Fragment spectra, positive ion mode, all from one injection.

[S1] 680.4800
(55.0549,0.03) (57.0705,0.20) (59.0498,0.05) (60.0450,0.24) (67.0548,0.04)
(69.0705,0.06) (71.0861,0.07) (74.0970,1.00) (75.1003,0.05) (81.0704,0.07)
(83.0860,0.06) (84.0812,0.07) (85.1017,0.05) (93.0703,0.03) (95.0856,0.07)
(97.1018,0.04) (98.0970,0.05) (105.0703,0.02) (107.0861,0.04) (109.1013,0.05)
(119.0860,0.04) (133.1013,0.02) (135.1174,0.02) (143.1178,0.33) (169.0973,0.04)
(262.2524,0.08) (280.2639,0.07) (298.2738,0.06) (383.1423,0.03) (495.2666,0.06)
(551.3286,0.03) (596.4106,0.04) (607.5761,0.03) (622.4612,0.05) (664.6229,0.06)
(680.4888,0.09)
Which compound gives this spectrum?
Ion formula probably C42H67NO4P+. This spectrum alone may not be enough to confirm it. Estimated probability 0.61. It comes off at 11.7 min.

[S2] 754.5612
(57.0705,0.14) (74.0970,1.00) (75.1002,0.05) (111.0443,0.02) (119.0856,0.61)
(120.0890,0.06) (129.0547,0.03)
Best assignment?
Ranked ion formulas (unconfirmed): C46H76NO7+ (score 0.75, explains 78%). The first would be C46H75NO7 as [M+H]+. Under C46H76NO7+: fragment formulas: 119.0856 C9H11+, 74.0970 C4H12N+, 57.0705 C4H9+. It comes off at 11.6 min.

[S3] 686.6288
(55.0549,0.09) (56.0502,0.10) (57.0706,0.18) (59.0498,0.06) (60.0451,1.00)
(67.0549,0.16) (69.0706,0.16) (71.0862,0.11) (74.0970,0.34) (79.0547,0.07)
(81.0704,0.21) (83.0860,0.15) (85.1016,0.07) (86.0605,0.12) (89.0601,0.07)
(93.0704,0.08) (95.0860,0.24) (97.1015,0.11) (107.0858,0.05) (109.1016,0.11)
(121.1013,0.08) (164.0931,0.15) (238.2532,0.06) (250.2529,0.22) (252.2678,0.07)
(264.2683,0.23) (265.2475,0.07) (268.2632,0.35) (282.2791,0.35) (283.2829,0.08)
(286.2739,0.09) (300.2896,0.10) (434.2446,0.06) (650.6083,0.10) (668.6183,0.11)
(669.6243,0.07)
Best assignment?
Main product ions: 282.2791 C18H36NO+, 268.2632 C17H34NO+, 264.2683 C18H34N+, 95.0860 C7H11+, 74.0970 C4H12N+, 60.0451 C2H6NO+. A weak lead: Cer 41:0;O5, C41H83NO6, [M+H]+. Estimated probability 0.51. It comes off at 11.6 min.

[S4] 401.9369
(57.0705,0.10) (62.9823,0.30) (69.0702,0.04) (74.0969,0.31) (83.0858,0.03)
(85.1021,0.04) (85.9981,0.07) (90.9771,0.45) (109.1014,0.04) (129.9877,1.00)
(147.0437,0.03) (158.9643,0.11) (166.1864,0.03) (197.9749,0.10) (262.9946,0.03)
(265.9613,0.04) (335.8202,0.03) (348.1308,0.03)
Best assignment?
Reads as inorganic or metal-containing ion. Estimated probability 0.80. It comes off at 11.6 min.

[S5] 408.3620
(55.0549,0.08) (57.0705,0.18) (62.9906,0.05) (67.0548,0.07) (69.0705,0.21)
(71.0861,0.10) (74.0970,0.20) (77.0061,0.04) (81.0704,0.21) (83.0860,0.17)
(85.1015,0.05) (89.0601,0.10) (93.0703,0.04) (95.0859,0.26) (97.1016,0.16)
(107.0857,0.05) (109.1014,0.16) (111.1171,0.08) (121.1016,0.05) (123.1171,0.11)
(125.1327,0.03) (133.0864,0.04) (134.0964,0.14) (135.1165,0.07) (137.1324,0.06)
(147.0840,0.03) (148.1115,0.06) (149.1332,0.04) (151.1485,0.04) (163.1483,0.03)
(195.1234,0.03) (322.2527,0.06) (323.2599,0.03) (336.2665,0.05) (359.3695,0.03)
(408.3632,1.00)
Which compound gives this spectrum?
Fragments with one fitting formula: 109.1014 C8H13+, 95.0859 C7H11+, 83.0860 C6H11+, 81.0704 C6H9+, 74.0970 C4H12N+. It comes off at 11.5 min.

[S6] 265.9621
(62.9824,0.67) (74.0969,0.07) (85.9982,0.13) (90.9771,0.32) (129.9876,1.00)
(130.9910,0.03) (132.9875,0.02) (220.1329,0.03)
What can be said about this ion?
Reads as inorganic or metal-containing ion. Estimated probability 0.80. It comes off at 11.6 min.

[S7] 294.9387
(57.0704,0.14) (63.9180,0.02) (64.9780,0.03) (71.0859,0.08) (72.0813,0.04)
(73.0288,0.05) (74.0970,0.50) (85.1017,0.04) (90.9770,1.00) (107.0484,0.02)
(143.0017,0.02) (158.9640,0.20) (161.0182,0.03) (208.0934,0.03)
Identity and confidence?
Reads as inorganic or metal-containing ion. Estimated probability 0.80. It comes off at 11.5 min.

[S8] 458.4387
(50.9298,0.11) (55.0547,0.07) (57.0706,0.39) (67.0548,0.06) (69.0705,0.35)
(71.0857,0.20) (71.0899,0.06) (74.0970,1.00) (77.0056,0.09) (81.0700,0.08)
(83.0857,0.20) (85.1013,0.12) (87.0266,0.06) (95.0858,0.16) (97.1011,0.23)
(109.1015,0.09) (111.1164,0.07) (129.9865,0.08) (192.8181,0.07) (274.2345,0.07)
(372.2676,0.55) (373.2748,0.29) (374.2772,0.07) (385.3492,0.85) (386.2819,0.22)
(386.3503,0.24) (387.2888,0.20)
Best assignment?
Fragments with one fitting formula: 97.1011 C7H13+, 95.0858 C7H11+, 83.0857 C6H11+, 74.0970 C4H12N+, 71.0857 C5H11+. It comes off at 11.4 min.

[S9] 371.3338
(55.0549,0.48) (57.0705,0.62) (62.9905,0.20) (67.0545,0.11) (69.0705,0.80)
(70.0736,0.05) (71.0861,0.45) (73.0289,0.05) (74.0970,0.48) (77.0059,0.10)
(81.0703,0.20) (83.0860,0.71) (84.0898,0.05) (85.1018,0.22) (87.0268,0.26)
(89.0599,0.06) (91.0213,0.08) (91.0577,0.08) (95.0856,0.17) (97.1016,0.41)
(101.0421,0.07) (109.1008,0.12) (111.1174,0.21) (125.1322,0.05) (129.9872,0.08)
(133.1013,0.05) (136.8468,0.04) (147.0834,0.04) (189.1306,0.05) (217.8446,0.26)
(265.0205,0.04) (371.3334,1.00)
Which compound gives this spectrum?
Fragments with one fitting formula: 111.1174 C8H15+, 97.1016 C7H13+, 85.1018 C6H13+, 83.0860 C6H11+, 81.0703 C6H9+. It comes off at 11.4 min.

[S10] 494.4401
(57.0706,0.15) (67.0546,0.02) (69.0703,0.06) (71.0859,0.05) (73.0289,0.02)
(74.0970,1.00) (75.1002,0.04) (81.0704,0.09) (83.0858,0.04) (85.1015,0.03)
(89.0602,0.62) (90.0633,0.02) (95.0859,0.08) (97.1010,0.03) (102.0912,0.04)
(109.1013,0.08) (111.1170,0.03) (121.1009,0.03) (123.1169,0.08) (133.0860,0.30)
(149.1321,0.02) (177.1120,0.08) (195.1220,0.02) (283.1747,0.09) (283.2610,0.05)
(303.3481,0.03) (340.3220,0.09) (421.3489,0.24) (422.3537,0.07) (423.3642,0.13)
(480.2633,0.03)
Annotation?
Ion formula probably C27H60NO6+. A better scan would help confirm this. Estimated probability 0.79. It comes off at 11.4 min.

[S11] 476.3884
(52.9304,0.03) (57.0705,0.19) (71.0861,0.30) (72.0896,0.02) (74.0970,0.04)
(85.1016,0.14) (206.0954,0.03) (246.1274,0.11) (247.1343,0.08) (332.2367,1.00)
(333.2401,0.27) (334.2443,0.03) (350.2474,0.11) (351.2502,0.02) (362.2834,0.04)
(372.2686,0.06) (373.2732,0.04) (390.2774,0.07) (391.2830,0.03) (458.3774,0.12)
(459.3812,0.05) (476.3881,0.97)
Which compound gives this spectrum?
Fragments with one fitting formula: 85.1016 C6H13+, 71.0861 C5H11+. It comes off at 11.6 min.

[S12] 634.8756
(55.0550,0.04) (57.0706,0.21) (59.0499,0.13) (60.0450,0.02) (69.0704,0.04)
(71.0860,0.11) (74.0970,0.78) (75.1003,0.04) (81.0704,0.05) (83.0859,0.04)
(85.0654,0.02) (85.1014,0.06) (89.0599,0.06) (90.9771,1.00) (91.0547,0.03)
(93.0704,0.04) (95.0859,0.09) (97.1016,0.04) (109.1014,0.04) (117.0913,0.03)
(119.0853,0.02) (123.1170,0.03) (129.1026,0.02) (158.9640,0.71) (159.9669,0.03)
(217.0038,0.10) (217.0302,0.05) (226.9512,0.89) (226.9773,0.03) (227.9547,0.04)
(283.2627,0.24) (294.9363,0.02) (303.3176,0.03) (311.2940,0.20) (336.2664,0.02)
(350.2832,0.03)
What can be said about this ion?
Reads as inorganic or metal-containing ion. A better scan would help confirm this. Estimated probability 0.78. It comes off at 11.7 min.

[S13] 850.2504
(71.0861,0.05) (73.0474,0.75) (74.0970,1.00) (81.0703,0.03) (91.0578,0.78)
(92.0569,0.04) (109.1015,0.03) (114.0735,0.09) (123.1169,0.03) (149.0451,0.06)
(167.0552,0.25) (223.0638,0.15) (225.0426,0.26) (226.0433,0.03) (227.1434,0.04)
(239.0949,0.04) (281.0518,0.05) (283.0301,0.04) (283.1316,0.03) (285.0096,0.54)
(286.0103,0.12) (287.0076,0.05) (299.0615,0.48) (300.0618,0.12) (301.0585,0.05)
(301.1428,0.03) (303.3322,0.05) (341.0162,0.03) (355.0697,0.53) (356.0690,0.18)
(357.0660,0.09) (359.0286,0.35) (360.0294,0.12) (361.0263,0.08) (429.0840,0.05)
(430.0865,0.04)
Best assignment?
Reads as siloxane background ion. Estimated probability 0.95. It comes off at 11.7 min.

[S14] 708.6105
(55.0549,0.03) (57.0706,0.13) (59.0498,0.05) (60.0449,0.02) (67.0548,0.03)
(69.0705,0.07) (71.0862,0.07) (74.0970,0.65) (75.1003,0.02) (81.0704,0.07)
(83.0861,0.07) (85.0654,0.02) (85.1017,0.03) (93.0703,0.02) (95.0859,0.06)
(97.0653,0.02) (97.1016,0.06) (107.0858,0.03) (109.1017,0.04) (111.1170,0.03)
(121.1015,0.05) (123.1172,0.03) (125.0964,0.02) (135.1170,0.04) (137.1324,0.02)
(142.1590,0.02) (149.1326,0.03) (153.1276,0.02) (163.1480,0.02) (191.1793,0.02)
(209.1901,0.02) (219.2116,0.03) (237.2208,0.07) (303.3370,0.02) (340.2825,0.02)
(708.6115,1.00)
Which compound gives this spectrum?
Ion formula probably C41H83NNaO6+. Another ion of the same compound would help confirm this. Estimated probability 0.79. It comes off at 11.4 min.

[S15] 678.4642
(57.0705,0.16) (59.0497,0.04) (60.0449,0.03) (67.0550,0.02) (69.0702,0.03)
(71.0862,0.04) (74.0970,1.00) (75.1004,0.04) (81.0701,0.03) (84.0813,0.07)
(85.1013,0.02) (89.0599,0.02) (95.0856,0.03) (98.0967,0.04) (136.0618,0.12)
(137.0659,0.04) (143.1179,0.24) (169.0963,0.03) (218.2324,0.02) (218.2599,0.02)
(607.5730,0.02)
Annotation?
Fragments with one fitting formula: 143.1179 C7H15N2O+, 136.0618 C5H6N5+, 84.0813 C5H10N+, 74.0970 C4H12N+. It comes off at 11.7 min.

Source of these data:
Source given for the study: environmental samples
Mass spectrometer: Q Exactive HF
Preparation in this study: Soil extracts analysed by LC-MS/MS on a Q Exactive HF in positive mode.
Setting: forest
Material: forest soil
Method: positive mode LC-MS/MS, Q Exactive HF
Study: Tuebingen Forest Soil Meta-Metabolome
